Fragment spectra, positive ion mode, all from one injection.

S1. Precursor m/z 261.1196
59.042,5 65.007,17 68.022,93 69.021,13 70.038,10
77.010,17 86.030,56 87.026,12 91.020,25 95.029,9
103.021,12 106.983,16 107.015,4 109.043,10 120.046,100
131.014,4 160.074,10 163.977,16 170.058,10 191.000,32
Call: Ion formula C14H17N2O3+; adduct and structure open. A better scan would help confirm this. Much of the strong signal is not assigned to this ion. It comes off at 1.0 min.

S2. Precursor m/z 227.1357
58.028,17[C2H4NO+] 58.036,5 68.050,42[C4H6N+] 86.060,100[C4H8NO+] 86.095,9[C5H12N+]
87.061,39 105.073,12 114.048,17 114.088,29 114.110,9
126.055,17[C6H8NO2+] 136.108,8 143.080,8[C6H11N2O2+] 153.097,5 153.133,10
154.143,11 170.075,10 181.095,39[C9H13N2O2+] 183.146,13 184.085,9
184.135,16 199.143,19[C10H19N2O2+] 227.138,77[precursor]
Call: Ion formula C11H19N2O3+; adduct and structure open. A better scan would help confirm this. It comes off at 1.1 min.
Candidates for C11H18N2O3 [M+H]+, with the chance of each: 8% cyclo(L-Leu-L-4-Hyp), CC(C)CC1NC(=O)C2CC(O)CN2C1=O; 5% cyclo(2-Hydroxy-Pro-Leu), CC(C)CC1NC(=O)C2(O)CCCN2C1=O; 87% none of these

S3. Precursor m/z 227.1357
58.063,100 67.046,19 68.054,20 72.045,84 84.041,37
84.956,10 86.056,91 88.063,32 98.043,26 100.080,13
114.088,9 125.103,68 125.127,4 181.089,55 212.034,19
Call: Ion formula C11H19N2O3+; adduct and structure open. A better scan would help confirm this. Much of the strong signal is not assigned to this ion. It comes off at 1.1 min.

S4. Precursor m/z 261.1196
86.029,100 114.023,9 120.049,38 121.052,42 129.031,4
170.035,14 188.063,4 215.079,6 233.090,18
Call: Ion formula C14H17N2O3+; adduct and structure open. A better scan would help confirm this. It comes off at 1.1 min.

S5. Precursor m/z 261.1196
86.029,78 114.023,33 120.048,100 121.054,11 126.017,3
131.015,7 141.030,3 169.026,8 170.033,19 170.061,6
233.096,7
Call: Best ion formula, uncertain: C14H17N2O3+. A better scan would help confirm this. Much of the strong signal is not assigned to this ion. It comes off at 1.1 min.

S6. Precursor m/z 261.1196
68.052,6 69.056,7 70.062,5 83.048,4[C5H7O+] 84.044,5[C4H6NO+]
86.059,100[C4H8NO+] 91.054,16[C7H7+] 96.040,6 103.054,31[C8H7+] 104.058,10
105.067,13 106.066,3 107.046,7[C2H7N2O3+] 112.036,6 114.059,3
120.079,42 126.042,12 131.050,9 145.082,5 153.068,6
170.068,14 170.092,7 248.886,4
Call: Likely formula C14H16N2O3 ([M+H]+, ion C14H17N2O3+). A better scan would help confirm this. It comes off at 1.1 min.

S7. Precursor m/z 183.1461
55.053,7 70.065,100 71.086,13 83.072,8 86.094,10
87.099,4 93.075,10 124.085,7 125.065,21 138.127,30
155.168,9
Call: Small ions: 71.086 C5H11+, 55.053 C4H7+. Formula: undetermined. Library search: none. It comes off at 1.2 min.

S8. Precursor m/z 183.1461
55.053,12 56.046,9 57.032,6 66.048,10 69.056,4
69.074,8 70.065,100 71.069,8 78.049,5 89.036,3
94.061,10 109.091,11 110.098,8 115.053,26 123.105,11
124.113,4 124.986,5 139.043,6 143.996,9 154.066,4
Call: Small ions: 57.032 C3H5O+. Formula: undetermined. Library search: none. It comes off at 1.2 min.

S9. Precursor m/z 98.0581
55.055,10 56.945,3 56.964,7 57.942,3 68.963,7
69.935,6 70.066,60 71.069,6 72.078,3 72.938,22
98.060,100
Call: Formula: undetermined. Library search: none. It comes off at 1.2 min.

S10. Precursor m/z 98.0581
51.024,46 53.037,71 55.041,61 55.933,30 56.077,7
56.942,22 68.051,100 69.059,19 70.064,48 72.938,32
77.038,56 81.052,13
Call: Precursor loses CO to 70.064, CH3NO to 53.037. Small ions: 70.064 C4H8N+. Commonly read as 70.064 (proline immonium), though other structures fit. Formula: undetermined. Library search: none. It comes off at 1.2 min.

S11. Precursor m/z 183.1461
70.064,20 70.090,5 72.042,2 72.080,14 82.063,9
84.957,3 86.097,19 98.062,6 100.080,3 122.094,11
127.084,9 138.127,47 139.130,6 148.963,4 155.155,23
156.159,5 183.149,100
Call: Precursor loses C4H8 to 127.084. Small ions: 86.097 C5H12N+, 72.080 C4H10N+, 70.064 C4H8N+. Commonly read as 86.097 (leucine or isoleucine immonium), 70.064 (proline immonium), though other structures fit. Formula: undetermined. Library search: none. It comes off at 1.2 min.

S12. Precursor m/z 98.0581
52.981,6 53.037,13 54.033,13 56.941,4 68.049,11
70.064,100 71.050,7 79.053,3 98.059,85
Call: Precursor loses CO to 70.064, CH3NO to 53.037. Small ions: 70.064 C4H8N+, 54.033 C3H4N+. Commonly read as 70.064 (proline immonium), though other structures fit. Formula: undetermined. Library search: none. It comes off at 1.2 min.

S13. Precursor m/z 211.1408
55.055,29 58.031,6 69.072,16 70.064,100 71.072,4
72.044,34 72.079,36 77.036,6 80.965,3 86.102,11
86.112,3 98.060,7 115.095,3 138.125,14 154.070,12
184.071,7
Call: Small ions: 72.079 C4H10N+, 72.044 C3H6NO+, 70.064 C4H8N+, 55.055 C4H7+. Commonly read as 70.064 (proline immonium), though other structures fit. Formula: undetermined. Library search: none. It comes off at 1.3 min.

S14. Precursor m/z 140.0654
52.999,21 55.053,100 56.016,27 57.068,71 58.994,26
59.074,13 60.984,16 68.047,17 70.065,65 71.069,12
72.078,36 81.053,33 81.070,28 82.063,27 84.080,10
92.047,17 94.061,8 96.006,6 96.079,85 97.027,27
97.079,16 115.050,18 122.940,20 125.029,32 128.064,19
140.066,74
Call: Small ions: 81.070 C6H9+, 55.053 C4H7+. Formula: undetermined. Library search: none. It comes off at 1.3 min.

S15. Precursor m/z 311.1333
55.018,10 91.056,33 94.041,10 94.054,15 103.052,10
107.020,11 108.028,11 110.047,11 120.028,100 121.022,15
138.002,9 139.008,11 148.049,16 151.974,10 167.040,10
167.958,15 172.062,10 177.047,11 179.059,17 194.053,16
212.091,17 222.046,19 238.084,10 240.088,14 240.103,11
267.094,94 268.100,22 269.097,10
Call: Small ions: 55.018 C3H3O+. Formula: undetermined. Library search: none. It comes off at 1.3 min.

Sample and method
Organism or sample type: Antarctic bacteria
MS platform: Agilent QTOF
Sample: treatment: sodium nitroprusside (SNP)
Data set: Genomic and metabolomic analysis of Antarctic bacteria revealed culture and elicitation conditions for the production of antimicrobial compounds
Tags: Metabolome, Antarctic, Bacteria
